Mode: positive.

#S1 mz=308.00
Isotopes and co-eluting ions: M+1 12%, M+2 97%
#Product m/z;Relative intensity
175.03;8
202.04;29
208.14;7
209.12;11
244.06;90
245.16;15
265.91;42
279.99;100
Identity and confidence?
Reads as inorganic or metal-containing ion. A better scan would help confirm this. Estimated probability 0.78. tR 328 s. Collision energy 35.

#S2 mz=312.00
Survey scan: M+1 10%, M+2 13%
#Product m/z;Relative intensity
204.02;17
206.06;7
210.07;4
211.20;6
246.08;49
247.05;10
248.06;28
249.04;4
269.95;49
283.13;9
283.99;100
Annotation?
Reads as inorganic or metal-containing ion. A better scan would help confirm this. Estimated probability 0.78. tR 329 s. Collision energy 35.

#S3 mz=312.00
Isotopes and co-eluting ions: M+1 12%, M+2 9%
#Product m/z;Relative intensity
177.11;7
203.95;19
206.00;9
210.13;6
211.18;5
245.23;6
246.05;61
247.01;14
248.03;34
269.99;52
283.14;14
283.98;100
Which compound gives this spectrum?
Reads as inorganic or metal-containing ion. A better scan would help confirm this. Estimated probability 0.78. tR 330 s. Collision energy 35.

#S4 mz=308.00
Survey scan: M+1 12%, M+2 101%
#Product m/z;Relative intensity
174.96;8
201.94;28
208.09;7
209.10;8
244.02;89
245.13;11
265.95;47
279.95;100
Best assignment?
Reads as inorganic or metal-containing ion. A better scan would help confirm this. Estimated probability 0.78. tR 331 s. Collision energy 35.

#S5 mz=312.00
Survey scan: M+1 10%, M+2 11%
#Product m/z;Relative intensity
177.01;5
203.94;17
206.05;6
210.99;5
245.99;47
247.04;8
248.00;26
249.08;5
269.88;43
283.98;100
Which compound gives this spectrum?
Reads as inorganic or metal-containing ion. A better scan would help confirm this. Estimated probability 0.78. tR 324 s. Collision energy 35.

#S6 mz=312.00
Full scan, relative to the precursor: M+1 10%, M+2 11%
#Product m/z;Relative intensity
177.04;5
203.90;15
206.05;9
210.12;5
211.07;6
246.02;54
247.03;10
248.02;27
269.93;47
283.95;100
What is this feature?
Reads as inorganic or metal-containing ion. A better scan would help confirm this. Estimated probability 0.78. tR 325 s. Collision energy 35.

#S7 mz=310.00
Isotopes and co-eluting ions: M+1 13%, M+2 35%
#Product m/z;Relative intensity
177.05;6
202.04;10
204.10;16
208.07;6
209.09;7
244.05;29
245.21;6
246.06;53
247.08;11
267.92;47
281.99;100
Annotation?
Reads as inorganic or metal-containing ion. A better scan would help confirm this. Estimated probability 0.78. tR 328 s. Collision energy 35.

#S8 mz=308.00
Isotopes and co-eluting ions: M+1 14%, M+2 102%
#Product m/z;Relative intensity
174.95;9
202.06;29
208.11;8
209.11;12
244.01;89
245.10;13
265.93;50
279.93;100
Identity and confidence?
Reads as inorganic or metal-containing ion. A better scan would help confirm this. Estimated probability 0.78. tR 325 s. Collision energy 35.

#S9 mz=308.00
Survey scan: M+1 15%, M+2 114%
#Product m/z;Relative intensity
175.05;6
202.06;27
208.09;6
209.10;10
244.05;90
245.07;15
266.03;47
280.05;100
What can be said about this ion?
Reads as inorganic or metal-containing ion. A better scan would help confirm this. Estimated probability 0.78. tR 329 s. Collision energy 35.

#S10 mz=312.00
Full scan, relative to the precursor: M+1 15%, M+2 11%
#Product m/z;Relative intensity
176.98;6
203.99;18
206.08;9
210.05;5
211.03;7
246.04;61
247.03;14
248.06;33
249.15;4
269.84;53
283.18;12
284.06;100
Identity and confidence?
Reads as inorganic or metal-containing ion. A better scan would help confirm this. Estimated probability 0.78. tR 333 s. Collision energy 35.

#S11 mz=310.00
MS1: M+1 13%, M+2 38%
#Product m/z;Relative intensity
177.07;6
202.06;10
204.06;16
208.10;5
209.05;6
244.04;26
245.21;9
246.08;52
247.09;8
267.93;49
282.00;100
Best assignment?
Reads as inorganic or metal-containing ion. A better scan would help confirm this. Estimated probability 0.78. tR 325 s. Collision energy 35.

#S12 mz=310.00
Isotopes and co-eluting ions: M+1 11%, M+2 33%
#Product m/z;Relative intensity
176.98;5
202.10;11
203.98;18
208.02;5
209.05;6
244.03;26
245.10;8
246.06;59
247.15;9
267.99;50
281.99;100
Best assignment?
Reads as inorganic or metal-containing ion. A better scan would help confirm this. Estimated probability 0.78. tR 332 s. Collision energy 35.

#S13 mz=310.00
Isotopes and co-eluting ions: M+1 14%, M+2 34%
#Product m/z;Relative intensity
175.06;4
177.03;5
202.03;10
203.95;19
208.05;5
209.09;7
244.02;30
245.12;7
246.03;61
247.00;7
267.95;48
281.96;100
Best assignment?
Reads as inorganic or metal-containing ion. A better scan would help confirm this. Estimated probability 0.78. tR 329 s. Collision energy 35.

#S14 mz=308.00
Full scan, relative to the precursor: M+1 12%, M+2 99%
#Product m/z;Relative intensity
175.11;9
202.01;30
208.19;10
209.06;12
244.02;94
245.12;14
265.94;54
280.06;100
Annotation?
Reads as inorganic or metal-containing ion. A better scan would help confirm this. Estimated probability 0.78. tR 334 s. Collision energy 35.

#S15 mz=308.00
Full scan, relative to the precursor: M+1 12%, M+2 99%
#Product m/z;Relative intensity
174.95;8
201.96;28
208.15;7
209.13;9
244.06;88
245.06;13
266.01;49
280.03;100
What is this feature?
Reads as inorganic or metal-containing ion. A better scan would help confirm this. Estimated probability 0.78. tR 326 s. Collision energy 35.

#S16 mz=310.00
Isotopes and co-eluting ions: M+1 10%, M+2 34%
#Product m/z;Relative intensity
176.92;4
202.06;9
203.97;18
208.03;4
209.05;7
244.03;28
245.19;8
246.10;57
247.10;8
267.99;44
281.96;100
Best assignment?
Reads as inorganic or metal-containing ion. A better scan would help confirm this. Estimated probability 0.78. tR 327 s. Collision energy 35.

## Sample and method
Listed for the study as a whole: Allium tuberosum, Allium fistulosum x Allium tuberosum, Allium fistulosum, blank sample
Mass spectrometer: LTQ-FT (Thermo Fisher Scientific)
Sample metadata: organism: Allium fistulosum x Allium tuberosum; cultivar: Nakamidori; tissue: leaf
Data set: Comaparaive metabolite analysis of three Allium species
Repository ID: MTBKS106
